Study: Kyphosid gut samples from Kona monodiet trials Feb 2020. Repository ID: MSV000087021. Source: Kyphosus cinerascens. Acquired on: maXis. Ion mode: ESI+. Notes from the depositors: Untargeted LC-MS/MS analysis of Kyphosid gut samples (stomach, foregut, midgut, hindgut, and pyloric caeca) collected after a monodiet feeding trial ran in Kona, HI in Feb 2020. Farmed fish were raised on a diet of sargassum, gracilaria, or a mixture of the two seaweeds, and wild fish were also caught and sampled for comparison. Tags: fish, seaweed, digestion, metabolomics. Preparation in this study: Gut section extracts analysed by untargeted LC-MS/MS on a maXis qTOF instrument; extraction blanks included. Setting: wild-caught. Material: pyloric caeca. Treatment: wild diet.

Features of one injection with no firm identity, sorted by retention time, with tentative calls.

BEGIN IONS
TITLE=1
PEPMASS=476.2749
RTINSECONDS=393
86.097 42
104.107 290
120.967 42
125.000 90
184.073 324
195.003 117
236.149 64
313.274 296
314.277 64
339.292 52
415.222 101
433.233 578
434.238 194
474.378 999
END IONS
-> Ion formula C21H44NNaO7P+; adduct and structure open. Class: Glycerophospholipids.
Assigned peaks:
- 86.097 = C5H12N+
- 104.107 = C5H14NO+
- 195.003 = C3H9NaO6P+
- 313.274 = C19H37O3+ loss of C2H7NNaO4P
- 415.222 = C19H37NaO6P+ loss of C2H7NO
- 433.233 = C19H39NaO7P+ loss of C2H5N

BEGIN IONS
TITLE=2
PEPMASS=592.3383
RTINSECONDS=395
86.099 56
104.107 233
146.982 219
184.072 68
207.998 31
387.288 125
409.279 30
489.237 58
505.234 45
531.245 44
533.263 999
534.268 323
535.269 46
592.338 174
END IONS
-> Tentatively the lipid LPC 22:5 (C30H52NO7P, [M+Na]+).
Assigned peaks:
- 104.107 = C5H14NO+
- 146.982 = C2H5NaO4P+
- 387.288 = C23H40NaO3+
- 489.237 = C25H39NaO6P+ loss of C5H13NO
- 505.234 = C25H39NaO7P+ loss of C5H13N
- 533.263 = C27H43NaO7P+ loss of C3H9N
- 592.338 = precursor

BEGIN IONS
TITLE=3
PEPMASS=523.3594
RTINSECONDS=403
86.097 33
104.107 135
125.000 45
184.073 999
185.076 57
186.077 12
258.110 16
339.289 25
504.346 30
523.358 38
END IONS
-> Ion formula C26H53NO7P+; adduct and structure open. Class: Glycerophospholipids. What was isolated is the M+1 isotope of that ion.

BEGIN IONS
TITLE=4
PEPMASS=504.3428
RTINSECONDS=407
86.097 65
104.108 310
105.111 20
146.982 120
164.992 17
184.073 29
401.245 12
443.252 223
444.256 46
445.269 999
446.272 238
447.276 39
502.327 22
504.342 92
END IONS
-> Tentatively the lipid LPC O-16:0 (C24H52NO6P, [M+Na]+).
Assigned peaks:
- 86.097 = C5H12N+
- 104.108 = C5H14NO+
- 146.982 = C2H5NaO4P+
- 445.269 = C21H43NaO6P+ loss of C3H9N
- 504.342 = precursor

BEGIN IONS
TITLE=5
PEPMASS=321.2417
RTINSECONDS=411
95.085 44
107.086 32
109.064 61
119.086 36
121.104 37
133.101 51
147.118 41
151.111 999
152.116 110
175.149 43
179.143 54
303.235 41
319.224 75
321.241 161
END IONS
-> [M+H]+ of C20H32O3; a weak lead is 11-(3,4-dimethyl-5-propylfuran-2-yl)undec-10-enoic acid, CCCc1oc(C=CCCCCCCCCC(=O)O)c(C)c1C or something close to it.
Assigned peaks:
- 95.085 = C7H11+
- 133.101 = C10H13+ loss of C10H20O3
- 147.118 = C11H15+ loss of C9H18O3
- 151.111 = C10H15O+ loss of C10H18O2
- 175.149 = C13H19+ loss of C7H14O3
- 179.143 = C12H19O+ loss of C8H14O2
- 321.241 = precursor
Candidates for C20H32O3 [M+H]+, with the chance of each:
- 11-(3,4-dimethyl-5-propylfuran-2-yl)undec-10-enoic acid, CCCc1oc(C=CCCCCCCCCC(=O)O)c(C)c1C 0.58
- not listed 0.42

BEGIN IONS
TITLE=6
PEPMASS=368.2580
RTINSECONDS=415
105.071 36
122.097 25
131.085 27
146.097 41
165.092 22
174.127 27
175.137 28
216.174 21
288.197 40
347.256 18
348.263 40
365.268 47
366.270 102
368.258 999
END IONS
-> Tentative composition C24H34NO2+.
Assigned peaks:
- 105.071 = C8H9+
- 122.097 = C8H12N+
- 131.085 = C10H11+
- 146.097 = C10H12N+
- 165.092 = C10H13O2+
- 175.137 = C12H17N+•
- 216.174 = C15H22N+ loss of C9H12O2
- 288.197 = C18H26NO2+ loss of C6H8
- 368.258 = precursor
Candidates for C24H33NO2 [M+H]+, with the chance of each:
- CCC1C=C2CC(O)CCC2(C)C2CCC3(C)C(c4cocn4)=CCC3C12 0.15
- CCC1C=C2CC(O)CCC2(C)C2CCC3(C)C(c4cnco4)=CCC3C12 0.11
- CC1=C(c2cnco2)C2(C)CCC3C(C(C)C=C4CC(O)CCC43C)C2C1 0.06
- not listed 0.68

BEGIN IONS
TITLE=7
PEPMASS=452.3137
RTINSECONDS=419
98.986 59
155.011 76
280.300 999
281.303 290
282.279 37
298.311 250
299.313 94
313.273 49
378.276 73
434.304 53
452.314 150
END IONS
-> Tentatively the lipid LPE O-17:1 (C22H46NO6P, [M+H]+).
Assigned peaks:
- 155.011 = C3H8O5P+
- 280.300 = C19H38N+ loss of C3H9O6P
- 298.311 = C19H40NO+ loss of C3H7O5P
- 313.273 = C19H37O3+ loss of C3H10NO3P
- 378.276 = C19H41NO4P+ loss of C3H6O2
- 434.304 = C22H45NO5P+ loss of H2O
- 452.314 = precursor

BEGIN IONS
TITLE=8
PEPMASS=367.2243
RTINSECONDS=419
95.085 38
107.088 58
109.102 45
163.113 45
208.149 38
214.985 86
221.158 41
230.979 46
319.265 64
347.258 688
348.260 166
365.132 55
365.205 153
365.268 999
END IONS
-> Tentative composition C22H32NaO3+. This scan alone may not settle the call. Some main peaks are unassigned, so the spectrum may be mixed.

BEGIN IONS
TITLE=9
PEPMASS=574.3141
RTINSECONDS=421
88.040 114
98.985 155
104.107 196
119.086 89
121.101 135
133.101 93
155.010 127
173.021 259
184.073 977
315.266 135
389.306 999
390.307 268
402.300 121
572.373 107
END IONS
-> Tentatively the lipid LPS 22:4 (C28H48NO9P, [M+H]+).
Assigned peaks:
- 88.040 = C3H6NO2+
- 98.985 = H4O4P+
- 104.107 = C5H14NO+
- 119.086 = C9H11+
- 121.101 = C9H13+
- 133.101 = C10H13+
- 155.010 = C3H8O5P+
- 173.021 = C3H10O6P+
- 184.073 = C5H15NO4P+
- 389.306 = C25H41O3+ loss of C3H8NO6P
- 402.300 = C25H40NO3+ loss of C3H9O6P

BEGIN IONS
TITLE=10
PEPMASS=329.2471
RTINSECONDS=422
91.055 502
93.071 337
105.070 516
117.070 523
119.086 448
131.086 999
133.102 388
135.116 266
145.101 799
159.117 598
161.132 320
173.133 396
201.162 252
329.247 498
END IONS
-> Likely the lipid FA 22:5;O (C22H34O3, [M+H-H2O]+).
Assigned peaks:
- 105.070 = C8H9+
- 117.070 = C9H9+
- 119.086 = C9H11+
- 131.086 = C10H11+ loss of C12H22O2
- 133.102 = C10H13+ loss of C12H20O2
- 145.101 = C11H13+ loss of C11H20O2
- 159.117 = C12H15+ loss of C10H18O2
- 161.132 = C12H17+ loss of C10H16O2
- 173.133 = C13H17+ loss of C9H16O2
- 329.247 = precursor

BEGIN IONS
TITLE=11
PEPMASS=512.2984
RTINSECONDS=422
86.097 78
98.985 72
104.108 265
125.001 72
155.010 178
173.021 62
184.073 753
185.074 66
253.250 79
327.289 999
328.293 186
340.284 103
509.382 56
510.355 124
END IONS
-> Likely the lipid LPS 17:0 (C23H46NO9P, [M+H]+).
Assigned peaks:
- 86.097 = C5H12N+
- 98.985 = H4O4P+
- 104.108 = C5H14NO+
- 125.001 = C2H6O4P+
- 155.010 = C3H8O5P+
- 173.021 = C3H10O6P+
- 184.073 = C5H15NO4P+
- 327.289 = C20H39O3+ loss of C3H8NO6P

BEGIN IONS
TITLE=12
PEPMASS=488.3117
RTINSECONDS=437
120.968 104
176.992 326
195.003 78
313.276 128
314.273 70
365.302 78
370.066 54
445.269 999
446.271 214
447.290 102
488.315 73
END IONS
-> Likely the lipid LPE O-18:1 (C23H48NO6P, [M+Na]+).
Assigned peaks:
- 120.968 = C2H2O4P+
- 176.992 = C3H7NaO5P+
- 195.003 = C3H9NaO6P+
- 313.276 = C22H35N+•
- 365.302 = C21H42NaO3+ loss of C2H6NO3P
- 445.269 = C21H43NaO6P+ loss of C2H5N
- 488.315 = precursor

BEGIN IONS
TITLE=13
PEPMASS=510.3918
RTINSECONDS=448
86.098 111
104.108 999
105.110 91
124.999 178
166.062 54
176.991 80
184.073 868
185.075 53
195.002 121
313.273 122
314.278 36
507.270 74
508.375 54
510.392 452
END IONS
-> Likely the lipid LPC O-18:0 (C26H56NO6P, [M+H]+).
Assigned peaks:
- 104.108 = C5H14NO+
- 124.999 = C2H6O4P+
- 166.062 = C5H13NO3P+
- 184.073 = C5H15NO4P+
- 313.273 = C19H37O3+ loss of C7H20NO3P
- 510.392 = precursor

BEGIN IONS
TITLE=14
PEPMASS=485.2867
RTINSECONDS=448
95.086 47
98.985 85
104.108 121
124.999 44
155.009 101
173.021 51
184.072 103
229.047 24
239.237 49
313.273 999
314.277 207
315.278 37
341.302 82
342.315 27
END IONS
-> Likely the lipid LPG 16:0 (C22H45O9P, [M+H]+). This scan alone may not settle the call.
Assigned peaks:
- 95.086 = C7H11+
- 98.985 = H4O4P+
- 173.021 = C3H10O6P+
- 239.237 = C16H31O+
- 313.273 = C19H37O3+ loss of C3H9O6P

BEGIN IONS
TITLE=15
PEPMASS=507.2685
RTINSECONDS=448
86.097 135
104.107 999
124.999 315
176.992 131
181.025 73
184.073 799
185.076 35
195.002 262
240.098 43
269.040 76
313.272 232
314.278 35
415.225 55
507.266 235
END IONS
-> By mass alone: 104.107 C5H14NO+, 86.097 C5H12N+. Commonly read as 104.107 (choline), though other structures fit. Formula: undetermined. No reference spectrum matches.

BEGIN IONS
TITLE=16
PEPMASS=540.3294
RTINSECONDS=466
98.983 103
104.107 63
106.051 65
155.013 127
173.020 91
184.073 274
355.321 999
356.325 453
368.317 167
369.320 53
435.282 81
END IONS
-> Likely the lipid LPS 19:0 (C25H50NO9P, [M+H]+).
Assigned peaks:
- 104.107 = C5H14NO+
- 106.051 = C3H8NO3+
- 184.073 = C5H15NO4P+
- 355.321 = C22H43O3+ loss of C3H8NO6P
- 368.317 = C22H42NO3+ loss of C3H9O6P

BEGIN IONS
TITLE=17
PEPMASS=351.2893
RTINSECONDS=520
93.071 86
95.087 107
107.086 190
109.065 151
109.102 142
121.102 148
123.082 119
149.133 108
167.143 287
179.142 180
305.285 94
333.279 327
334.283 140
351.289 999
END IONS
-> [M+H]+ of C22H38O3; a weak lead is 3,4-Dimethyl-5-pentyl-2-furanundecanoic acid, CCCCCc1oc(CCCCCCCCCCC(=O)O)c(C)c1C or something close to it.
Assigned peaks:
- 93.071 = C7H9+
- 107.086 = C8H11+
- 109.065 = C7H9O+
- 109.102 = C8H13+
- 121.102 = C9H13+
- 123.082 = C8H11O+
- 149.133 = C11H17+
- 167.143 = C11H19O+ loss of C11H20O2
- 305.285 = C21H37O+ loss of CH2O2
- 333.279 = C22H37O2+ loss of H2O
- 351.289 = precursor
Candidates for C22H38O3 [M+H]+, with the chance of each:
- 3,4-Dimethyl-5-pentyl-2-furanundecanoic acid, CCCCCc1oc(CCCCCCCCCCC(=O)O)c(C)c1C 0.41
- 11-(5-hexyl-4-methylfuran-2-yl)undecanoic acid, CCCCCCc1oc(CCCCCCCCCCC(=O)O)cc1C 0.04
- not listed 0.55

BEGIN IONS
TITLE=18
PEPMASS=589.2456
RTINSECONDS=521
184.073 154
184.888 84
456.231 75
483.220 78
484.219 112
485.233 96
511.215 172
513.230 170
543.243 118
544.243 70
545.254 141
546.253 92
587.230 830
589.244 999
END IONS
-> Tentative composition C35H33N4O5+.

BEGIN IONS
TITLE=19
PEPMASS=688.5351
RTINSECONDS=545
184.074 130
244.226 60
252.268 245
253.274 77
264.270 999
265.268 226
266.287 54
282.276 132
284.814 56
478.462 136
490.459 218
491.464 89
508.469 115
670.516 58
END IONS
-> Ion formula C38H74NO9+; adduct and structure open.

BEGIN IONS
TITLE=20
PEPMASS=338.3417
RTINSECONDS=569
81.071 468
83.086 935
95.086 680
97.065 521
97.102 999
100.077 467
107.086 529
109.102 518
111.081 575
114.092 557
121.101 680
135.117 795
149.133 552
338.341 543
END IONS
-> Ion C22H44NO+, likely [M+H]+ of C22H43NO; structure open. Class: Fatty Acyls.
Assigned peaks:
- 81.071 = C6H9+
- 83.086 = C6H11+
- 95.086 = C7H11+
- 97.065 = C6H9O+
- 97.102 = C7H13+
- 100.077 = C5H10NO+
- 107.086 = C8H11+
- 109.102 = C8H13+
- 111.081 = C7H11O+
- 114.092 = C6H12NO+
- 121.101 = C9H13+
- 135.117 = C10H15+
- 149.133 = C11H17+ loss of C11H27NO
- 338.341 = precursor

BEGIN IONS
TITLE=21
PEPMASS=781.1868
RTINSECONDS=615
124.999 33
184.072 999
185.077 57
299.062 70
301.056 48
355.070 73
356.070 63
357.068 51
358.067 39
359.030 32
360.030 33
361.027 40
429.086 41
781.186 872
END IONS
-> Likely siloxane background ion. This scan alone may not settle the call.

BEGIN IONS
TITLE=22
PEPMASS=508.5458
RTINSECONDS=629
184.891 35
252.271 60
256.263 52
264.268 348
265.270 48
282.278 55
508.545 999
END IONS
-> Ranked ion formulas (unconfirmed): C34H70NO+ (48% of fragment height). If right, neutral C34H69NO, [M+H]+. Under C34H70NO+: fragment formulas: 264.268 C18H34N+, 256.263 C16H34NO+. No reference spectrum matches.

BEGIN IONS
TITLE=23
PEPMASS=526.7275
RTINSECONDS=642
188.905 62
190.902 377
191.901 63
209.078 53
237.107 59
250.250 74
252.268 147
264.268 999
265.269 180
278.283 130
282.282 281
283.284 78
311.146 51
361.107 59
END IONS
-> Likely inorganic or metal-containing ion. This scan alone may not settle the call.

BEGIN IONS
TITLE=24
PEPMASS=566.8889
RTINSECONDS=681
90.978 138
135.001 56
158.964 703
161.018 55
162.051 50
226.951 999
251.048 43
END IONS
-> Likely inorganic or metal-containing ion.

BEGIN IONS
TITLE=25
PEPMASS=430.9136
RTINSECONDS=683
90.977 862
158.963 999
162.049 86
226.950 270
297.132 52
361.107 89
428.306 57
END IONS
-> Reads as salt cluster ion (C6H6O12Na7+).

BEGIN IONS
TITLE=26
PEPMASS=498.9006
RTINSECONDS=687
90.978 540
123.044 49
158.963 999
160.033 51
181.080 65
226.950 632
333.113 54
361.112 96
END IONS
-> Reads as salt cluster ion (C7H3O10F6Na6+).

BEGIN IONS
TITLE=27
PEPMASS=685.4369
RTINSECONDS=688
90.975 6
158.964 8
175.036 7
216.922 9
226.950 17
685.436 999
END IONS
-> Tentative composition C42H63NaO4P+. This ion alone may not settle the call.

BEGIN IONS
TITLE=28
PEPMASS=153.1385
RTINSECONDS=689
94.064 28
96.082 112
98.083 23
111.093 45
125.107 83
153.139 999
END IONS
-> Ion formula C9H17N2+; adduct and structure open.

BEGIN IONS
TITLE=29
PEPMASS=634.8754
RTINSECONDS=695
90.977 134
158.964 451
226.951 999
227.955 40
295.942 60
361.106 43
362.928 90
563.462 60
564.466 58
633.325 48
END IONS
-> Likely inorganic or metal-containing ion.
